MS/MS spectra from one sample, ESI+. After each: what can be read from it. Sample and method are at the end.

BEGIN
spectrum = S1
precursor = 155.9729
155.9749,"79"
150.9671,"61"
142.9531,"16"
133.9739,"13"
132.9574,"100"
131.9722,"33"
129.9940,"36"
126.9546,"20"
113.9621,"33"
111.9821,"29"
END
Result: Likely inorganic or metal-containing ion. Estimated probability 0.80. Elutes at 897 s.

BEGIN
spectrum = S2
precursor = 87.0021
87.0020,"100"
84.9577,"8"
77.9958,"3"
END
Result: Likely inorganic or metal-containing ion. A better scan would help confirm this. Estimated probability 0.78. Elutes at 897 s.

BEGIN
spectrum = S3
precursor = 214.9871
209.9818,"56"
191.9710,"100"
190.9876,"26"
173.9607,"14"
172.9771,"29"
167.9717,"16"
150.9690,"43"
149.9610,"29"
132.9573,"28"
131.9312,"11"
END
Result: Likely inorganic or metal-containing ion. Estimated probability 0.80. Elutes at 897 s.

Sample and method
Organism or sample type: Mus musculus
Acquired on: maXis
Genotype: Iga knockout
Method: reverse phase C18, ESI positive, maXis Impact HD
Antibiotics: none
Time: 6 months
Strain: C57Bl/6
Extract: ethanol-water (9:1)
Treatment: normal chow diet
Health: NASH, no IgA
Material: feces
Title: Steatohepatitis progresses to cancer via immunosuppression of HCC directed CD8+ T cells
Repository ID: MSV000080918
